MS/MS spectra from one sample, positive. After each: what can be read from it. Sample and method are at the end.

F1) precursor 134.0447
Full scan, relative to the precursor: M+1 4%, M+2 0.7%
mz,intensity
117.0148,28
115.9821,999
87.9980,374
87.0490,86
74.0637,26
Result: Best ion formula, uncertain: C4H8NO4+. A better scan would help confirm this. Much of the strong signal is not assigned to this ion. It comes off at 356 s. CE 35.

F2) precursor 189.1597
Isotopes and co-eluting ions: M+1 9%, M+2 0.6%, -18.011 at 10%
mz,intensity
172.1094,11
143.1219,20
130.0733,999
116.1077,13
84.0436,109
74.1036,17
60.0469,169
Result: Best ion formula, uncertain: C9H21N2O2+. A better scan would help confirm this. It comes off at 340 s. CE 35.

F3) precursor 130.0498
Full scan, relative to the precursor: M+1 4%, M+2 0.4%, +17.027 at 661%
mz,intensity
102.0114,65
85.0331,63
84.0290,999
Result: Best ion formula, uncertain: C5H8NO3+. A better scan would help confirm this. Much of the strong signal is not assigned to this ion. It comes off at 350 s. CE 35.

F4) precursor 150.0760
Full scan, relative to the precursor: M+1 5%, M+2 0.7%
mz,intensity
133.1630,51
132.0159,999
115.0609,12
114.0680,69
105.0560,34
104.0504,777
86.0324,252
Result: Composition C5H12NO4+; not identified further. A better scan would help confirm this. Much of the strong signal is not assigned to this ion. It comes off at 354 s. CE 35.

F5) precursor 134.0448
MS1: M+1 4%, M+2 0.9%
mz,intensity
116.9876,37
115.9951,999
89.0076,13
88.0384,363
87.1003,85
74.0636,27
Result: Best ion formula, uncertain: C4H8NO4+. Much of the strong signal is not assigned to this ion. It comes off at 354 s. CE 35.

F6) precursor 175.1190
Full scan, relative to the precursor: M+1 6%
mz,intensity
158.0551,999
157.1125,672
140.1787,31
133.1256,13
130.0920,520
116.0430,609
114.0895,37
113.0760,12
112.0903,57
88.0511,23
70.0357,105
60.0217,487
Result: Best ion formula, uncertain: C6H15N4O2+. A better scan would help confirm this. Much of the strong signal is not assigned to this ion. It comes off at 346 s. CE 35.

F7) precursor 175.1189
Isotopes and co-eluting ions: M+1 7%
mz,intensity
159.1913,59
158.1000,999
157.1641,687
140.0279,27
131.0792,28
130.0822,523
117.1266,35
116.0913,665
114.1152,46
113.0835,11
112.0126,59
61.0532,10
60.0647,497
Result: Best ion formula, uncertain: C6H15N4O2+. A better scan would help confirm this. Much of the strong signal is not assigned to this ion. It comes off at 341 s. CE 35.

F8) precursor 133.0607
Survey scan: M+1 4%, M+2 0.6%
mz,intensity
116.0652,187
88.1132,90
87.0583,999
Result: Best ion formula, uncertain: C4H9N2O3+. It comes off at 344 s. CE 35.

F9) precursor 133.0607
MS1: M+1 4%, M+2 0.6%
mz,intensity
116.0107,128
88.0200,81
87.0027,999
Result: Best ion formula, uncertain: C4H9N2O3+. A better scan would help confirm this. Much of the strong signal is not assigned to this ion. It comes off at 342 s. CE 35.

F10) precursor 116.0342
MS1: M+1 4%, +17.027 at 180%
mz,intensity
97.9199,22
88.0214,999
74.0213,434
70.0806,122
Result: Best ion formula, uncertain: C4H6NO3+. Another ion of the same compound would help confirm this. Much of the strong signal is not assigned to this ion. It comes off at 350 s. CE 35.

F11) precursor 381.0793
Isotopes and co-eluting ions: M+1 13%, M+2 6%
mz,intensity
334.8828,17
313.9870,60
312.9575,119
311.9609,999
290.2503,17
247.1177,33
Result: Reads as inorganic or metal-containing ion. It comes off at 346 s. CE 35.

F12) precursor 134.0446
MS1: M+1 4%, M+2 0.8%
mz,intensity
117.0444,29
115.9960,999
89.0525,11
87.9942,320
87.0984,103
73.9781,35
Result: Composition C4H8NO4+; not identified further. A better scan would help confirm this. Much of the strong signal is not assigned to this ion. It comes off at 349 s. CE 35.

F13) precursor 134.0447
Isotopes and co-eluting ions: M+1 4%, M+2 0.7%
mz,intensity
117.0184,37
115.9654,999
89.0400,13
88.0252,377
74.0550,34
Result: Best ion formula, uncertain: C4H8NO4+. A better scan would help confirm this. Much of the strong signal is not assigned to this ion. It comes off at 352 s. CE 35.

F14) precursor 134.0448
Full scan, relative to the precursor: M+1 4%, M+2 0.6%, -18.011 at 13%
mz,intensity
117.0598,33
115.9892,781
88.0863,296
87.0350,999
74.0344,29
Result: Composition C4H8NO4+; not identified further. A better scan would help confirm this. Much of the strong signal is not assigned to this ion. It comes off at 345 s. CE 35.

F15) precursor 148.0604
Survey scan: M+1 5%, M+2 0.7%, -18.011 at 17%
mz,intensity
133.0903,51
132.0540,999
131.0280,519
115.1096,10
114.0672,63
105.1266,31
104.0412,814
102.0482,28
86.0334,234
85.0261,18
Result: Best ion formula, uncertain: C5H10NO4+. Another ion of the same compound would help confirm this. Much of the strong signal is not assigned to this ion. It comes off at 359 s. CE 35.

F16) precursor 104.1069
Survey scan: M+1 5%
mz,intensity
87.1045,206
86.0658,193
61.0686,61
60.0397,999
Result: Best ion formula, uncertain: C5H14NO+. A better scan would help confirm this. Much of the strong signal is not assigned to this ion. It comes off at 355 s. CE 35.

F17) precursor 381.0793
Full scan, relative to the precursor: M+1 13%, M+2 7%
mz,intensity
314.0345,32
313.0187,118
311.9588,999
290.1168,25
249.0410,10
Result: Reads as inorganic or metal-containing ion. A better scan would help confirm this. It comes off at 344 s. CE 35.

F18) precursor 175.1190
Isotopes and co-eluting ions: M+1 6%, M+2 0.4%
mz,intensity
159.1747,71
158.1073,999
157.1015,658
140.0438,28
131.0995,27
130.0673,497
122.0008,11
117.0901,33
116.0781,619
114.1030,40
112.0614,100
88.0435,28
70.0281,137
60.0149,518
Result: Best ion formula, uncertain: C6H15N4O2+. A better scan would help confirm this. Much of the strong signal is not assigned to this ion. It comes off at 344 s. CE 35.

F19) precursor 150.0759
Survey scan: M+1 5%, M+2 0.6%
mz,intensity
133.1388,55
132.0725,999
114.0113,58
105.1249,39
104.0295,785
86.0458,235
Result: Composition C5H12NO4+; not identified further. A better scan would help confirm this. Much of the strong signal is not assigned to this ion. It comes off at 353 s. CE 35.

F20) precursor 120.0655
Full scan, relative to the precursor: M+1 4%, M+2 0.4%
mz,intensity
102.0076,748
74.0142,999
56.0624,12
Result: Best ion formula, uncertain: C4H10NO3+. Much of the strong signal is not assigned to this ion. It comes off at 353 s. CE 35.

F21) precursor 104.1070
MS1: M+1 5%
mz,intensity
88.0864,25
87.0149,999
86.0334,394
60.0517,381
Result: Best ion formula, uncertain: C5H14NO+. A better scan would help confirm this. Much of the strong signal is not assigned to this ion. It comes off at 358 s. CE 35.

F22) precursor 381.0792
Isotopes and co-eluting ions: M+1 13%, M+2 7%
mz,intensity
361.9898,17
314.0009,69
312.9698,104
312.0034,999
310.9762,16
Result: Reads as inorganic or metal-containing ion. A better scan would help confirm this. It comes off at 339 s. CE 35.

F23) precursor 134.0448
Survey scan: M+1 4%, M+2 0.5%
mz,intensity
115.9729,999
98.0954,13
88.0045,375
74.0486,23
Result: Best ion formula, uncertain: C4H8NO4+. A better scan would help confirm this. Much of the strong signal is not assigned to this ion. It comes off at 358 s. CE 35.

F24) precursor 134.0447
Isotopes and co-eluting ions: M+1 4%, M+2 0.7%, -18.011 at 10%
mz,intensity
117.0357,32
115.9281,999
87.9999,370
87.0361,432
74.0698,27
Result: Best ion formula, uncertain: C4H8NO4+. A better scan would help confirm this. Much of the strong signal is not assigned to this ion. It comes off at 347 s. CE 35.

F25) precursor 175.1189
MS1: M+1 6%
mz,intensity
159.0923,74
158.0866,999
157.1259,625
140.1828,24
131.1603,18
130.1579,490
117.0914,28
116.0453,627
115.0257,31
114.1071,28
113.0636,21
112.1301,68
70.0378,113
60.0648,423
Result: Best ion formula, uncertain: C6H15N4O2+. A better scan would help confirm this. Much of the strong signal is not assigned to this ion. It comes off at 339 s. CE 35.

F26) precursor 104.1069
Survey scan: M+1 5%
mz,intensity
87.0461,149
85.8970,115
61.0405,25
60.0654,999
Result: Best ion formula, uncertain: C5H14NO+. A better scan would help confirm this. Much of the strong signal is not assigned to this ion. It comes off at 353 s. CE 35.

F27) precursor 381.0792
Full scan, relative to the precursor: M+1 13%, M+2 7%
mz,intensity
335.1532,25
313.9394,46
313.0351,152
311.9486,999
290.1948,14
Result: Reads as inorganic or metal-containing ion. It comes off at 341 s. CE 35.

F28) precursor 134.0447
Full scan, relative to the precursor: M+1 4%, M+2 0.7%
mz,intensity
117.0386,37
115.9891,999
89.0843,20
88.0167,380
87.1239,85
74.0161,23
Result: Composition C4H8NO4+; not identified further. A better scan would help confirm this. Much of the strong signal is not assigned to this ion. It comes off at 351 s. CE 35.

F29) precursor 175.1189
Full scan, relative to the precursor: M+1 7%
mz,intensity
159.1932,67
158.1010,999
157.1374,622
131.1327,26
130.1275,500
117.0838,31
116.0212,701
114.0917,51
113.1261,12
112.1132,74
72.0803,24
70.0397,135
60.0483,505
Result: Best ion formula, uncertain: C6H15N4O2+. A better scan would help confirm this. Much of the strong signal is not assigned to this ion. It comes off at 342 s. CE 35.

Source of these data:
Study organism: Cucurbita maxima
MS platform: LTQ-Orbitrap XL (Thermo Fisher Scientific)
This injection: tissue: fruit; organism: Cucurbita maxima; treatment: raw; isolate: KDRI2022_SE67_CM0001
Project: LC-MS analysis of boiled squash
Repository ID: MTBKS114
